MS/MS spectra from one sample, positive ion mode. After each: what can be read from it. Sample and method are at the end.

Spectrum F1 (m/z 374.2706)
over 20% | 374.270 [C23H36NO3+ precursor], 123.045 [C7H7O2+]
up to 20% | 372.222, 358.269, 356.267, 355.268, 337.261, 332.265, 302.176 [C18H24NO3+ (loss of C5H12)], 301.180 [C19H25O3+ (loss of C4H11N)], 299.217, 261.256, 240.271, 239.200, 217.195, 215.176, 212.237, 203.114, 179.177, 173.058, 167.107, 163.075, 163.044, 157.065 [C11H9O+], 149.061, 135.115, 131.050, 124.049, 121.102, 109.103, 107.051, 102.068, 95.085 [C7H11+], 93.057, 91.056, 81.071 [C6H9+]
Call: The ion is C23H36NO3+. A better scan would help confirm this. It comes off at 4.4 min.

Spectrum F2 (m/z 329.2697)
over 20% | 251.234, 233.227 [C17H29+ (loss of C2H8O4)], 149.132 [C11H17+ (loss of C8H20O4)], 135.118 [C10H15+ (loss of C9H22O4)], 123.118 [C9H15+], 121.102 [C9H13+], 109.102 [C8H13+], 95.085 [C7H11+], 83.085 [C6H11+], 81.071 [C6H9+], 79.055 [C6H7+]
up to 20% | 327.217, 318.236, 312.296, 242.164, 221.147, 207.213, 197.195, 192.176, 187.142, 177.166, 163.116, 152.150, 137.133 [C10H17+ (loss of C9H20O4)], 133.079, 128.158, 125.095, 111.116, 107.088, 101.060 [C5H9O2+], 100.075, 97.100, 97.067, 96.089, 94.074, 93.071 [C7H9+]
Call: Best ion formula, uncertain: C19H37O4+. This spectrum alone may not be enough to confirm it. It comes off at 4.7 min.

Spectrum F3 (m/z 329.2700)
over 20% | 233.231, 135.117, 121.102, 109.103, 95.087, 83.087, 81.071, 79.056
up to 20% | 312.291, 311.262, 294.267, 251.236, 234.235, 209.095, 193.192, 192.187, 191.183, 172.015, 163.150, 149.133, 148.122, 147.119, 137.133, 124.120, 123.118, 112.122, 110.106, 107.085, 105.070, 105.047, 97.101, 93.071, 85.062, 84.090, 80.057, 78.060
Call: Mass differences fit H2O to 311.262. By mass alone: 137.133 C10H17+, 121.102 C9H13+, 105.070 C8H9+, 93.071 C7H9+. It comes off at 4.6 min.

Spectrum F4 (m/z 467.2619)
over 20% | 467.262 [C23H40NaO8+ precursor]
up to 20% | 465.287, 464.323, 450.299, 408.242, 407.241 [C21H36NaO6+ (loss of C2H4O2)], 401.258, 348.220, 347.217, 327.290 [C20H39O3+ (loss of C3HNaO5)], 296.297, 292.304, 287.201, 231.212 [C17H27+], 216.060, 205.198, 173.103, 161.136, 157.101, 149.133 [C11H17+], 149.094 [C8H14NaO+], 137.135, 135.118 [C10H15+], 133.088, 123.118 [C9H15+], 121.101 [C9H13+], 119.085 [C9H11+], 109.106, 107.085 [C8H11+], 105.069, 99.117 [C7H15+], 97.101 [C7H13+], 95.085, 93.071 [C7H9+], 83.084, 79.055 [C6H7+]
Call: Best ion formula, uncertain: C23H40NaO8+. It comes off at 4.4 min.

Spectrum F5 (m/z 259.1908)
over 20% | 185.118 [C10H17O3+ (loss of C4H10O)], 147.067, 129.055 [C6H9O3+ (loss of C8H18O)], 111.045 [C6H7O2+ (loss of C8H20O2)], 101.061 [C5H9O2+ (loss of C9H18O2)]
up to 20% | 259.191 [C14H27O4+ precursor], 240.265, 240.237, 186.124, 148.071, 147.003, 102.062, 83.050 [C5H7O+ (loss of C9H20O3)]
Call: Best ion formula, uncertain: C14H27O4+. This spectrum alone may not be enough to confirm it. It comes off at 4.5 min.
Structure candidates for C14H26O4 [M+H]+, most likely first: dibutyladipate, CCCCOC(=O)CCCCC(=O)OCCCC 30%; Diisobutyl adipate, CC(C)COC(=O)CCCCC(=O)OCC(C)C 12%; something else 58%

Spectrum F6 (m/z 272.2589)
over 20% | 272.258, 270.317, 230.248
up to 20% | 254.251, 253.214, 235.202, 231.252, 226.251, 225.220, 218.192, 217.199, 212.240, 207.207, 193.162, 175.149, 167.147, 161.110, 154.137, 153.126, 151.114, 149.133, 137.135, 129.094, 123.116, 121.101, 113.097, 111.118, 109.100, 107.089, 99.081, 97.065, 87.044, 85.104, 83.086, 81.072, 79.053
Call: The ion is C16H34NO2+. It comes off at 4.4 min.

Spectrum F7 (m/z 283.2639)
over 20% | 265.253, 247.242, 195.173, 181.163, 177.161, 167.143 [C11H19O+ (loss of C7H16O)], 163.151, 153.129, 149.133 [C11H17+ (loss of C7H18O2)], 143.104, 139.113 [C9H15O+ (loss of C9H20O)], 135.118 [C10H15+ (loss of C8H20O2)], 125.097 [C8H13O+ (loss of C10H22O)], 121.102 [C9H13+ (loss of C9H22O2)], 111.117 [C8H15+ (loss of C10H20O2)], 111.082 [C7H11O+ (loss of C11H24O)], 109.103 [C8H13+ (loss of C10H22O2)], 97.102 [C7H13+ (loss of C11H22O2)], 97.066 [C6H9O+ (loss of C12H26O)], 95.086 [C7H11+ (loss of C11H24O2)], 93.071 [C7H9+ (loss of C11H26O2)], 91.054 [C7H7+ (loss of C11H28O2)], 85.102 [C6H13+ (loss of C12H22O2)], 83.086 [C6H11+], 81.070 [C6H9+]
up to 20% | 266.257, 209.192, 205.198, 199.166, 191.179, 182.171, 157.123 [C9H17O2+ (loss of C9H18)], 129.087, 113.135, 108.090, 86.107
Call: The ion is C18H35O2+. Possibly formed in the source. It comes off at 4.8 min.

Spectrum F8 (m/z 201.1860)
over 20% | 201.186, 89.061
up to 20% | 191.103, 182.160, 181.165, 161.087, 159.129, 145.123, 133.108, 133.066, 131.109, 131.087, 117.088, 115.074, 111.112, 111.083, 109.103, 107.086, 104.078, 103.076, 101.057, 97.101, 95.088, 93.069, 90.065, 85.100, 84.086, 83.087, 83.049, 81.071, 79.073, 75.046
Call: Mass differences fit C4H8 to 145.123. By mass alone: 145.123 C8H17O2+, 103.076 C5H11O2+, 97.101 C7H13+, 89.061 C4H9O2+. It comes off at 4.8 min.

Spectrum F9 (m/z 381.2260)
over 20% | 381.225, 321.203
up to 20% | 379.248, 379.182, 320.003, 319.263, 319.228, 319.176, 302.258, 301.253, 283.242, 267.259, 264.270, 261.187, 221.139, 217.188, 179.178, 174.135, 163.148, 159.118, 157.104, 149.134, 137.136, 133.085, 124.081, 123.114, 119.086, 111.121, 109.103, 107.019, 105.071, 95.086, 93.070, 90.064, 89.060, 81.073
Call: The ion is C19H34NaO6+. A better scan would help confirm this. It comes off at 4.4 min.

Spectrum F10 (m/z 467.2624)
over 20% | 467.263 [C23H40NaO8+ precursor]
up to 20% | 465.282, 464.351, 464.311, 411.357, 409.245, 408.241, 407.242 [C21H36NaO6+ (loss of C2H4O2)], 405.267, 401.265, 347.219, 327.290 [C20H39O3+ (loss of C3HNaO5)], 311.310, 293.306, 292.295, 287.197, 225.190, 206.195, 205.196 [C15H25+], 205.151, 164.147, 163.148 [C12H19+], 155.115, 149.134 [C11H17+], 149.096 [C10H13O+], 147.115, 135.118 [C10H15+], 133.102 [C10H13+], 121.102 [C9H13+], 119.084, 108.089, 107.086 [C8H11+], 95.085 [C7H11+], 93.070 [C7H9+], 81.069, 79.054 [C6H7+]
Call: C23H40NaO8+; most likely C23H40O8 as [M+Na]+. No structure assigned. It comes off at 4.5 min.

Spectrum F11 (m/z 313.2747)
over 20% | 295.266, 277.254 [C19H33O+ (loss of 2 H2O)], 259.243 [C19H31+ (loss of 3 H2O)], 135.118 [C10H15+ (loss of C9H22O3)], 121.101, 109.103, 107.087 [C8H11+], 97.102 [C7H13+], 95.087 [C7H11+], 93.070 [C7H9+], 87.045 [C4H7O2+], 83.087, 81.071 [C6H9+]
up to 20% | 296.267, 260.243, 237.225, 233.225, 221.225, 175.149, 165.162, 161.135, 149.131, 147.117 [C11H15+ (loss of C8H22O3)], 137.135, 137.097 [C9H13O+ (loss of C10H24O2)], 133.101 [C10H13+ (loss of C9H24O3)], 125.098, 123.118 [C9H15+ (loss of C10H22O3)], 119.086 [C9H11+ (loss of C10H26O3)], 113.062, 105.072, 98.107, 95.049 [C6H7O+], 91.057, 85.029 [C4H5O2+], 79.056
Call: C19H37O3+; most likely C19H36O3 as [M+H]+. No structure assigned. It comes off at 4.6 min.

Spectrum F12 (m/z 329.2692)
over 20% | 137.134 [C10H17+ (loss of C9H20O4)], 135.118 [C10H15+ (loss of C9H22O4)], 121.102 [C9H13+], 109.102 [C8H13+], 95.086 [C7H11+], 81.071 [C6H9+]
up to 20% | 311.258, 294.253, 293.248, 252.241, 251.237, 234.233, 233.226, 191.175, 177.168, 165.163, 163.151, 151.148 [C11H19+ (loss of C8H18O4)], 149.133 [C11H17+ (loss of C8H20O4)], 123.117 [C9H15+], 122.104, 111.118 [C8H15+], 111.080, 110.105, 107.087 [C8H11+], 103.043, 101.061, 97.102 [C7H13+], 97.067, 96.090, 93.070 [C7H9+], 83.086 [C6H11+], 82.074, 79.056
Call: Tentatively Avocadene 1-acetate, C=CCCCCCCCCCCCC(O)CC(O)COC(C)=O or a related isomer (C19H36O4, [M+H]+). Class: Fatty Acyls. It comes off at 4.8 min.
Structure candidates for C19H36O4 [M+H]+, most likely first: Avocadene 1-acetate, C=CCCCCCCCCCCCC(O)CC(O)COC(C)=O 67%; [(3R,5R)-1,3-dihydroxyheptadec-16-en-5-yl] acetate, C=CCCCCCCCCCCC(CC(O)CCO)OC(C)=O 7%; 3,5-dihydroxyheptadec-16-enyl acetate, C=CCCCCCCCCCCC(O)CC(O)CCOC(C)=O 5%; 1,5-dihydroxyheptadec-16-en-3-yl acetate, C=CCCCCCCCCCCC(O)CC(CCO)OC(C)=O 4%; something else 17%

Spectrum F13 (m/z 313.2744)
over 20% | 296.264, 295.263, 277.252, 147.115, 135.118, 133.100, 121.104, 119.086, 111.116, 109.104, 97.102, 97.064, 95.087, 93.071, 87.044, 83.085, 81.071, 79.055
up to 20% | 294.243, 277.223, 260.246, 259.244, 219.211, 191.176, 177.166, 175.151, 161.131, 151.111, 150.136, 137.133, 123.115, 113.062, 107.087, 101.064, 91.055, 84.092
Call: Best ion formula, uncertain: C19H37O3+. Another ion of the same compound would help confirm this. It comes off at 4.6 min.

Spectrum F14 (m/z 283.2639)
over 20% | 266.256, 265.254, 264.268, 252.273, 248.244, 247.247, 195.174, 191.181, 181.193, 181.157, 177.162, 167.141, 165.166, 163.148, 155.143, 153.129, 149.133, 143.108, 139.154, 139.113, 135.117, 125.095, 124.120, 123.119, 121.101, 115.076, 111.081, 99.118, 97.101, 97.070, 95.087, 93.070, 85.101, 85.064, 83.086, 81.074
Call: The ion is C18H35O2+. A better scan would help confirm this. It comes off at 4.8 min.

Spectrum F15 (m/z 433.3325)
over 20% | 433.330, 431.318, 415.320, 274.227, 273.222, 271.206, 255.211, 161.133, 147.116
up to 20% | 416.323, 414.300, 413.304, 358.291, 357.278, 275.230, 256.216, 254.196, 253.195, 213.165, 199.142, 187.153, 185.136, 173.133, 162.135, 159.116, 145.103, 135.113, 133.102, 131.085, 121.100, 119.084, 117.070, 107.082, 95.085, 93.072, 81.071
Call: By mass alone: 173.133 C13H17+, 161.133 C12H17+, 135.113 C5H15N2O2+, 133.102 C10H13+, 107.082 C3H11N2O2+. It comes off at 4.4 min.

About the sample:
Organism or sample type: Homo sapiens
Mass spectrometer: maXis
Preparation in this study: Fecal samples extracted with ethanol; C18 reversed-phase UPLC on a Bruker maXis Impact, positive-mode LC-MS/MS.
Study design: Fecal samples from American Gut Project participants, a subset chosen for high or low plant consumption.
Run details: method: C18 RP-UPLC, Bruker maXis Impact, positive mode; extract: ethanol; material: feces
Project: AGP high/low plant consumption subset
